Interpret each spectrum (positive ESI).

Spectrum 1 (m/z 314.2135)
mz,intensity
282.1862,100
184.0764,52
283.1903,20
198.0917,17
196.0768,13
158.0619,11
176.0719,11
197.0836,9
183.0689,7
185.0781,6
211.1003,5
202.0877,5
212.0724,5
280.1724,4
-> Losses from the precursor: CH4O to 282.1862. Ranked ion formulas (unconfirmed): C20H28NO2+, score 0.86. The first would be C20H27NO2 as [M+H]+. If C20H28NO2+: main product ions: 282.1862 C19H24NO+, 280.1724 C19H22NO+, 202.0877 C12H12NO2+, 198.0917 C13H12NO+, 184.0764 C12H10NO+, 176.0719 C10H10NO2+, 158.0619 C10H8NO+. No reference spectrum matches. RT 642 s.

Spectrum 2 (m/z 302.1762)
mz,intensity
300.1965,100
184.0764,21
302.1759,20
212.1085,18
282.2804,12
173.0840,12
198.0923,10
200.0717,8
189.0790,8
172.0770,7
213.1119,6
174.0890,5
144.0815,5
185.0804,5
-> Ion formula probably C18H24NO3+. This scan alone may not settle the call. RT 647 s.

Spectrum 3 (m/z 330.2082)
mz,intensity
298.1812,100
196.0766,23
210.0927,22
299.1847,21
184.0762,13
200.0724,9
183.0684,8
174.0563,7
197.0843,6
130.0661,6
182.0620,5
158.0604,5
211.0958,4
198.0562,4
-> Ion formula probably C20H28NO3+. RT 651 s.
Structure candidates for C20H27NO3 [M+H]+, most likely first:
CCCCCCCCCc1[nH]c2ccccc2c(=O)c1C(=O)OC (in silico): 0.07
CCCCCCCCCC(=O)c1c(C(=O)OC)[nH]c2ccccc12 (in silico): 0.05
something else: 0.88
Peak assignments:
298.1812 C19H24NO2+ (loss of CH4O)
200.0724 C12H10NO2+
184.0762 C12H10NO+
174.0563 C10H8NO2+
158.0604 C10H8NO+
130.0661 C9H8N+

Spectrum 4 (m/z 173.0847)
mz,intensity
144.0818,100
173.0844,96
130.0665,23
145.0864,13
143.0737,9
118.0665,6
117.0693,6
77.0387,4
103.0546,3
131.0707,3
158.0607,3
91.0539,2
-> Small ions: 144.0818 C10H10N+, 130.0665 C9H8N+, 118.0665 C8H8N+. No confident formula. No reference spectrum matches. RT 657 s.

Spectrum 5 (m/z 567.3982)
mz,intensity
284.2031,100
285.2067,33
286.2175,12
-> Ion formula probably C38H51N2O2+. RT 686 s.
Peak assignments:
286.2175 C19H28NO+
284.2031 C19H26NO+

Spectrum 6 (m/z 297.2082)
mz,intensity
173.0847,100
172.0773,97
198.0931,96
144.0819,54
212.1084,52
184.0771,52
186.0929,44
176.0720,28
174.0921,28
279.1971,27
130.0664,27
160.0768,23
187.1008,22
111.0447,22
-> Losses from the precursor: H2O to 279.1971. Small ions: 144.0819 C10H10N+, 130.0664 C9H8N+. No confident formula. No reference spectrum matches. RT 686 s.

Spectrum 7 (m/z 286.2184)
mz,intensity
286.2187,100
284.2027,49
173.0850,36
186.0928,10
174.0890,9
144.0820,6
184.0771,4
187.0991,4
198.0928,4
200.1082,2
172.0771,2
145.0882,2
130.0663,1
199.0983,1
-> Likely HMNQ, CCCCCCCCCc1[nH]c2ccccc2c(=O)c1C (C19H27NO, [M+H]+). RT 689 s.

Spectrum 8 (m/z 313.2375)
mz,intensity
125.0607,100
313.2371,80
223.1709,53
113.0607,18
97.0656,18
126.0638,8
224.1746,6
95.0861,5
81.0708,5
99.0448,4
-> Ion formula probably C18H33O4+. The call may need more than this one scan. RT 694 s.
Peak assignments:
313.2371 C18H33O4+ (precursor)
223.1709 C14H23O2+ (loss of C4H10O2)
125.0607 C7H9O2+
113.0607 C6H9O2+
97.0656 C6H9O+
95.0861 C7H11+
81.0708 C6H9+

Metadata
Sample origin: Burkholderia thailandensis
Acquired on: impact II
Material: bacterial culture extract
Extract: ethyl acetate (100%)
Tags: microbeMAAST, Burkholderia, Virbrio
Repository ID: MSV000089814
